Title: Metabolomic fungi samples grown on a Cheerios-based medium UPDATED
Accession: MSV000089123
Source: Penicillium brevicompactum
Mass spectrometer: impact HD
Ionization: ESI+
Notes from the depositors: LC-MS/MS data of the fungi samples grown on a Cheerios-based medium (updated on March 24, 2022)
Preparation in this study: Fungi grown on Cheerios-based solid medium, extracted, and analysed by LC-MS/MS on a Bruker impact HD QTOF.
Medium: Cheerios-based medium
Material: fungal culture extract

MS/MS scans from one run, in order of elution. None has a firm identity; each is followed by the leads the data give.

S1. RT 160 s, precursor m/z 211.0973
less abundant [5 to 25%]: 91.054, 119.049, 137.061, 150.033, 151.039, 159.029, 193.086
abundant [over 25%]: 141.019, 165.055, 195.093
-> C11H15O4+; most likely C11H14O4 as [M+H]+. No structure assigned.
Annotated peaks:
  193.086: C11H13O3+ (loss of H2O)
  165.055: C9H9O3+ (loss of C2H6O)
  151.039: C8H7O3+ (loss of C3H8O)
  141.019: C6H5O4+ (loss of C5H10)
  119.049: C8H7O+ (loss of C3H8O3)
  91.054: C7H7+

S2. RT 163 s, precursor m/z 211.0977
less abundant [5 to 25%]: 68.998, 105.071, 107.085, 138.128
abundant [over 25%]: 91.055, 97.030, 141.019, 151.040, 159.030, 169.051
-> C11H15O4+; most likely C11H14O4 as [M+H]+. No structure assigned.
Annotated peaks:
  169.051: C8H9O4+ (loss of C3H6)
  151.040: C8H7O3+ (loss of C3H8O)
  141.019: C6H5O4+ (loss of C5H10)
  105.071: C8H9+
  97.030: C5H5O2+
  91.055: C7H7+
  68.998: C3HO2+

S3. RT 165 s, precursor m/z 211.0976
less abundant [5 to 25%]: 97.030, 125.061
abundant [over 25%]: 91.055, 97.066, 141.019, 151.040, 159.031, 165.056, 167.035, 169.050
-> C11H15O4+; most likely C11H14O4 as [M+H]+. No structure assigned.
Annotated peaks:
  169.050: C8H9O4+ (loss of C3H6)
  167.035: C8H7O4+ (loss of C3H8)
  165.056: C9H9O3+ (loss of C2H6O)
  151.040: C8H7O3+ (loss of C3H8O)
  141.019: C6H5O4+ (loss of C5H10)
  125.061: C7H9O2+ (loss of C4H6O2)
  97.066: C6H9O+
  97.030: C5H5O2+
  91.055: C7H7+

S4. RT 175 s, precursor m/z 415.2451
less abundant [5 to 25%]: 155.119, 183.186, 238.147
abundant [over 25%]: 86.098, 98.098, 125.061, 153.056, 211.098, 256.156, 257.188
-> Best ion formula, uncertain: C20H35N2O7+.
Annotated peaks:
  257.188: C13H25N2O3+
  256.156: C13H22NO4+
  238.147: C13H20NO3+
  211.098: C11H15O4+
  183.186: C11H23N2+
  155.119: C8H15N2O+
  153.056: C8H9O3+
  125.061: C7H9O2+
  98.098: C6H12N+
  86.098: C5H12N+

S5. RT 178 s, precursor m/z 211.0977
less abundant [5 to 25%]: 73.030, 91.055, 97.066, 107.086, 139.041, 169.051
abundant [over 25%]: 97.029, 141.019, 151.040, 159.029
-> C11H15O4+; most likely C11H14O4 as [M+H]+. No structure assigned.
Annotated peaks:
  169.051: C8H9O4+ (loss of C3H6)
  151.040: C8H7O3+ (loss of C3H8O)
  141.019: C6H5O4+ (loss of C5H10)
  139.041: C7H7O3+ (loss of C4H8O)
  107.086: C8H11+
  97.066: C6H9O+
  97.029: C5H5O2+
  91.055: C7H7+
  73.030: C3H5O2+

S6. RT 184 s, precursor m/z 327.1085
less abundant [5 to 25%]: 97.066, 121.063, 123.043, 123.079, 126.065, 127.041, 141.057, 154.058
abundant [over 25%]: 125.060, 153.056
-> C15H19O8+; most likely C15H18O8 as [M+H]+. No structure assigned.
Annotated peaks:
  153.056: C8H9O3+
  127.041: C6H7O3+
  125.060: C7H9O2+
  97.066: C6H9O+

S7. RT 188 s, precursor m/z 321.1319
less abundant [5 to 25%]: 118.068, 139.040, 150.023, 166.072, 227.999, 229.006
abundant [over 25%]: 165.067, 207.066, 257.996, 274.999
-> Best ion formula, uncertain: C17H21O6+. This scan alone may not settle the call. Some main peaks are unassigned, so the spectrum may be mixed.

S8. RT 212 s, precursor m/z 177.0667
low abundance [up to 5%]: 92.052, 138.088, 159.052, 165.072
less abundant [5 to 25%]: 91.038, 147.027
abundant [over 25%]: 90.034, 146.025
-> [M+H]+ of C9H8N2O2; best candidate, uncertain: 3-methyl-1H-quinazoline-2,4-dione, Cn1c(=O)[nH]c2ccccc2c1=O.
Candidates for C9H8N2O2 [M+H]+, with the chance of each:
  3-methyl-1H-quinazoline-2,4-dione, Cn1c(=O)[nH]c2ccccc2c1=O, p=0.64
  none of these, p=0.36
Annotated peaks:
  90.034: C6H4N+ (loss of C3H5NO2)
